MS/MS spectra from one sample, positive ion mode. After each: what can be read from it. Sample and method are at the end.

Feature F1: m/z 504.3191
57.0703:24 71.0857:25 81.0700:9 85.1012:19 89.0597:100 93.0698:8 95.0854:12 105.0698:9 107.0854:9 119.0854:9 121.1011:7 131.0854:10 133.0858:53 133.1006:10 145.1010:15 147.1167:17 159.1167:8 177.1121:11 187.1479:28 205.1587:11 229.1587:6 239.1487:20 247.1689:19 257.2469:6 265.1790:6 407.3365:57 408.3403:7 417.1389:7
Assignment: [M+NH4]+ of C22H46O9S; a weak lead is C12-alkyl-5-ethoxy-sulfate, CCCCCCCCCCCCOCCOCCOCCOCCOCCOS(=O)(=O)O or something close to it. A better scan would help confirm this. RT = 5.7 min.
Candidates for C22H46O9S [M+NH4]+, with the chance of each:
C12-alkyl-5-ethoxy-sulfate, CCCCCCCCCCCCOCCOCCOCCOCCOCCOS(=O)(=O)O, p=55%
something else, p=45%

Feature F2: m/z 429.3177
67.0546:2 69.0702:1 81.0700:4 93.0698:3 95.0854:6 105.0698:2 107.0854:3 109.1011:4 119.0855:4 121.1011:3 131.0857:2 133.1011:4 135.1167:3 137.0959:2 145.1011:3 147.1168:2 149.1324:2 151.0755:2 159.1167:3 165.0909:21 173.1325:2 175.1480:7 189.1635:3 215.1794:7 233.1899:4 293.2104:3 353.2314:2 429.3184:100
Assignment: Low-mass fragments fit 109.1011 C8H13+, 95.0854 C7H11+, 81.0700 C6H9+. RT = 5.7 min

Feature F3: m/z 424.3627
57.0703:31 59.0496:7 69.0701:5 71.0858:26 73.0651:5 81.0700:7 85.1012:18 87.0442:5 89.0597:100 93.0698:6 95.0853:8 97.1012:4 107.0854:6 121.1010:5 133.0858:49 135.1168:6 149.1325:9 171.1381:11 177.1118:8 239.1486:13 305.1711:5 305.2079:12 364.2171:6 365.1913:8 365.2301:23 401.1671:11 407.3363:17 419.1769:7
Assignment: Fragment formulas: 407.3363 C22H47O6+, 85.1012 C6H13+, 71.0858 C5H11+, 57.0703 C4H9+. [M+NH4]+ of C22H46O6; a weak lead is Laureth-5, CCCCCCCCCCCCOCCOCCOCCOCCOCCO or something close to it. Likely class: Organooxygen compounds. RT = 5.8 min.
Candidates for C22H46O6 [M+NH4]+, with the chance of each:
Laureth-5, CCCCCCCCCCCCOCCOCCOCCOCCOCCO, p=66%
CCCCCC(C)CCCCCOCCOCCOCCOCCOCCO, p=7%
CCCCCCCCC(C)CCOCCOCCOCCOCCOCCO, p=6%
CCCCCCC(C)CCCCOCCOCCOCCOCCOCCO, p=3%
something else, p=18%

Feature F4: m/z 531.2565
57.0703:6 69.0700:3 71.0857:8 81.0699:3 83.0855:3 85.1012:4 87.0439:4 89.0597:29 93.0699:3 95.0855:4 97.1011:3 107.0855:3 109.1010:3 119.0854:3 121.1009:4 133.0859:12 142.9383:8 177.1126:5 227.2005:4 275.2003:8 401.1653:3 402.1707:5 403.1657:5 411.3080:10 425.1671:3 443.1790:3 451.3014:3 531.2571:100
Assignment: Mass differences fit SO3 to 451.3014. Low-mass fragments fit 89.0597 C4H9O2+, 71.0857 C5H11+, 57.0703 C4H9+. Commonly read as 89.0597 (polyethylene glycol unit), though other structures fit. RT = 5.8 min

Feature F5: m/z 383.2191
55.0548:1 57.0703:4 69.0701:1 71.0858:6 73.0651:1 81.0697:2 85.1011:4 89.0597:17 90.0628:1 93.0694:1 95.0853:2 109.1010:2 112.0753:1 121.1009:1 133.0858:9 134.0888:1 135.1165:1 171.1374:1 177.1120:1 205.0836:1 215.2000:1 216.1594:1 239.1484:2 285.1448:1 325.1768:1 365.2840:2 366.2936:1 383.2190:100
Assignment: Ion C22H32NaO4+, likely [M+Na]+ of C22H32O4; structure open. A better scan would help confirm this. RT = 5.8 min

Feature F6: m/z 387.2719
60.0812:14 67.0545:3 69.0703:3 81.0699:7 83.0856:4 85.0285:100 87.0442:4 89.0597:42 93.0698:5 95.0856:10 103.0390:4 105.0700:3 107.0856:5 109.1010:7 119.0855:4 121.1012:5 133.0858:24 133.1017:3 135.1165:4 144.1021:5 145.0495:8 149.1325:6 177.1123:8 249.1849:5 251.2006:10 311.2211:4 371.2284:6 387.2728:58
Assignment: Low-mass fragments fit 89.0597 C4H9O2+, 85.0285 C4H5O2+, 60.0812 C3H10N+. Commonly read as 89.0597 (polyethylene glycol unit), 85.0285 (the acylcarnitine marker), though other structures fit. RT = 5.8 min

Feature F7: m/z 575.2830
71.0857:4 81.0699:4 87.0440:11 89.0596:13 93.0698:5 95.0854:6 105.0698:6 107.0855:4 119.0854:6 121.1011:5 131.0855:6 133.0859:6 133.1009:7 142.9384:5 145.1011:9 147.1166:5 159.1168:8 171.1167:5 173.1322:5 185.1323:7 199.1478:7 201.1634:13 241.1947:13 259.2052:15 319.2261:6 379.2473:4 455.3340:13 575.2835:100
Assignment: Tentative formulas, best first: C31H43O10+ (score 0.38, explains 90%). Low-mass fragments fit 145.1011 C11H13+, 89.0596 C4H9O2+, 87.0440 C4H7O2+. Commonly read as 89.0596 (polyethylene glycol unit), though other structures fit. RT = 5.8 min

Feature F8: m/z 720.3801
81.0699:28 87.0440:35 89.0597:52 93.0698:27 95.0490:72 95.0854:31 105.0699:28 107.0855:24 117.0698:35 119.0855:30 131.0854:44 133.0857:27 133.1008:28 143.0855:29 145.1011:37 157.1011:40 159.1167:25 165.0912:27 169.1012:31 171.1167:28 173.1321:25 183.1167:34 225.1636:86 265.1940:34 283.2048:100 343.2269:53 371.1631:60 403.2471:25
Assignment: Tentative formulas, best first: C34H58NO15+ (score 0.71, explains 100%). If right, neutral C34H54O15, [M+NH4]+. Low-mass fragments fit 131.0854 C10H11+, 95.0490 C6H7O+, 89.0597 C4H9O2+. Commonly read as 89.0597 (polyethylene glycol unit), though other structures fit. RT = 5.8 min

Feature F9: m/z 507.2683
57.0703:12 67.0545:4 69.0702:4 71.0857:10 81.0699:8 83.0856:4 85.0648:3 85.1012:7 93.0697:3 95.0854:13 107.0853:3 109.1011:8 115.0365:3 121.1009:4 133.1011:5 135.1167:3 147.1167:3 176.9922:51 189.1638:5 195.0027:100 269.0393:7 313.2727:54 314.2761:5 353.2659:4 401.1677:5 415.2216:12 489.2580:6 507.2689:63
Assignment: Probably LPG 16:0, C22H45O9P, as [M+Na]+. RT = 5.8 min

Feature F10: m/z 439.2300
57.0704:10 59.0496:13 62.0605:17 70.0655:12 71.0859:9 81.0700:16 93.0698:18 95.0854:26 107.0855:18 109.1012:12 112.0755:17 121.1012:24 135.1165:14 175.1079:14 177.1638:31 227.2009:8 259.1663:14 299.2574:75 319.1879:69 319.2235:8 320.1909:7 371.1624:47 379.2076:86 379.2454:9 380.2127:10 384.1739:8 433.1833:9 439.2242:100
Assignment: Mass differences fit C6H12O6 to 259.1663. Low-mass fragments fit 121.1012 C9H13+, 107.0855 C8H11+, 95.0854 C7H11+. RT = 5.8 min

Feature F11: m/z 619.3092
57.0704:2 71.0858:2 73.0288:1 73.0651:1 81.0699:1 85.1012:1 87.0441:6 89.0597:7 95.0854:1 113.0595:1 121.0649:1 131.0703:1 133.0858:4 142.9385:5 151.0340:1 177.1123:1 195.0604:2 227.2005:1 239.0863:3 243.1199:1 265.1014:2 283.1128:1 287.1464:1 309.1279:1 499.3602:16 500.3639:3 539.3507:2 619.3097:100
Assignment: Low-mass fragments fit 89.0597 C4H9O2+, 87.0441 C4H7O2+, 71.0858 C5H11+. Commonly read as 89.0597 (polyethylene glycol unit), though other structures fit. RT = 5.8 min

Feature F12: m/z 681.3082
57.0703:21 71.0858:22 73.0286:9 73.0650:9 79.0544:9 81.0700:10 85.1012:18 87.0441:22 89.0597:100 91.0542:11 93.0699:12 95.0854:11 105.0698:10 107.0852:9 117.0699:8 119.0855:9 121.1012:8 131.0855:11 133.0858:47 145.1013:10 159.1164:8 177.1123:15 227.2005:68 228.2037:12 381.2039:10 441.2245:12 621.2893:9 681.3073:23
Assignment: Tentative formulas, best first: C32H50NaO14+ (score 0.28, explains 96%). Low-mass fragments fit 89.0597 C4H9O2+, 87.0441 C4H7O2+, 71.0858 C5H11+. Commonly read as 89.0597 (polyethylene glycol unit), though other structures fit. RT = 5.8 min

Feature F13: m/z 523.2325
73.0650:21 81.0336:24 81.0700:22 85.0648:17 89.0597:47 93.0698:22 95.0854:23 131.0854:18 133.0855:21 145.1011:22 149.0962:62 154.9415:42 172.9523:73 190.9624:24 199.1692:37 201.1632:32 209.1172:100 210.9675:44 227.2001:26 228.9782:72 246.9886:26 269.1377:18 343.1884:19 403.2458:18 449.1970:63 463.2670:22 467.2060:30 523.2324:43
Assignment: Low-mass fragments fit 149.0962 C10H13O+, 89.0597 C4H9O2+, 81.0336 C5H5O+. Commonly read as 89.0597 (polyethylene glycol unit), though other structures fit. RT = 5.8 min

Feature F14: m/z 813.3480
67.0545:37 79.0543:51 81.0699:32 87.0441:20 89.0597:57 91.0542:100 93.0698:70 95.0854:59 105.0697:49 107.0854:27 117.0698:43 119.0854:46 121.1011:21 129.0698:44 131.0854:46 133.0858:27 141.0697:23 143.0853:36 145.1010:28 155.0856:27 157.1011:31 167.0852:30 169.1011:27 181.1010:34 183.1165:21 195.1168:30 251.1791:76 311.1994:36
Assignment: Low-mass fragments fit 95.0854 C7H11+, 93.0698 C7H9+, 91.0542 C7H7+. Commonly read as 91.0542 (benzyl or tropylium), though other structures fit. RT = 5.9 min

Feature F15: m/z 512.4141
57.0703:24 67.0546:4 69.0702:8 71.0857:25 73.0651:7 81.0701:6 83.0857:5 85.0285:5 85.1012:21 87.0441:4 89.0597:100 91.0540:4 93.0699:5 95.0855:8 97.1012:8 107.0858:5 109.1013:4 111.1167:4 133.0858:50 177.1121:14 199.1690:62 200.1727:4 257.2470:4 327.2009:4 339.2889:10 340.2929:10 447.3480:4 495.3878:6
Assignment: [M+NH4]+ of C26H54O8; a weak lead is Dodecylheptaglycol, CCCCCCCCCCCCOCCOCCOCCOCCOCCOCCOCCO or something close to it. Likely class: Organooxygen compounds. RT = 5.9 min.
Candidates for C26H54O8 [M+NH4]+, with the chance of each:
Dodecylheptaglycol, CCCCCCCCCCCCOCCOCCOCCOCCOCCOCCOCCO, p=50%
CCCCCCCCCCCCC(O)COCCOCCOCCOCCOCCOCCO, p=5%
something else, p=45%

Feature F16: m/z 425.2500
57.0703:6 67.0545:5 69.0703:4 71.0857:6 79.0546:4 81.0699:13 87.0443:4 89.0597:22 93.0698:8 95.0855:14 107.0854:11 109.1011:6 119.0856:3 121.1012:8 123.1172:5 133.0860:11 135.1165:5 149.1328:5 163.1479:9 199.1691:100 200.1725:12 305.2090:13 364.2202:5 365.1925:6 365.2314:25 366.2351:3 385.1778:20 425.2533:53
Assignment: Tentative formulas, best first: C21H38NaO7+ (score 0.16, explains 89%). Low-mass fragments fit 95.0855 C7H11+, 89.0597 C4H9O2+, 81.0699 C6H9+. Commonly read as 89.0597 (polyethylene glycol unit), though other structures fit. RT = 5.9 min

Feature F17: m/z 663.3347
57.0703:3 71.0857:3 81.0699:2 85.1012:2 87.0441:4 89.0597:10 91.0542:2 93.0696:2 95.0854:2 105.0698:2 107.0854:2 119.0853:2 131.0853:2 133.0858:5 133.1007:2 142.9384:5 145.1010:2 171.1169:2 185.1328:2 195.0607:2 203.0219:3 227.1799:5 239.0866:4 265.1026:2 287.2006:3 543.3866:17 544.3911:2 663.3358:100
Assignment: Low-mass fragments fit 89.0597 C4H9O2+, 87.0441 C4H7O2+, 71.0857 C5H11+. Commonly read as 89.0597 (polyethylene glycol unit), though other structures fit. RT = 5.9 min

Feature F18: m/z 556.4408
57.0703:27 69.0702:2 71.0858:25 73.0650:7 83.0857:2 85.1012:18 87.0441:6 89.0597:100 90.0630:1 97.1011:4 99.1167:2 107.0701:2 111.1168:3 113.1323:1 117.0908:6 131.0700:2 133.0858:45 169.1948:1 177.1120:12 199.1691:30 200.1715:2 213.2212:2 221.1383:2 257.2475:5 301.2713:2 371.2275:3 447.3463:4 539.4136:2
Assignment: Likely Octaethylene glycol monododecyl ether, CCCCCCCCCCCCOCCOCCOCCOCCOCCOCCOCCOCCO or a close isomer (C28H58O9, [M+NH4]+). RT = 5.9 min.
Candidates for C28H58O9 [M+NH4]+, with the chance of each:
Octaethylene glycol monododecyl ether, CCCCCCCCCCCCOCCOCCOCCOCCOCCOCCOCCOCCO, p=73%
something else, p=27%

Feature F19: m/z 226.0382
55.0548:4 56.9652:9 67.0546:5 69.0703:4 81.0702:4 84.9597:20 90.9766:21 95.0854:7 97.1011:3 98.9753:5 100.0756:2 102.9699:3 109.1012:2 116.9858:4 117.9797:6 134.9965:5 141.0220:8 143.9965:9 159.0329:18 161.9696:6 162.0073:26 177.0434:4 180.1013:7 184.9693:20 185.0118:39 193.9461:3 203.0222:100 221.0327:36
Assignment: Reads as metal adduct ion. RT = 5.9 min

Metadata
Sample origin: Homo sapiens
MS platform: Q Exactive
Study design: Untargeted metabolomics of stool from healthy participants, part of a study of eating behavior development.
Extract: ethanol-water (9:1)
Material: stool
Method: C18 RP-UHPLC, Q Exactive, positive mode
Clinical group: healthy
Study: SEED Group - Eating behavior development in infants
Tags: Metabolomics
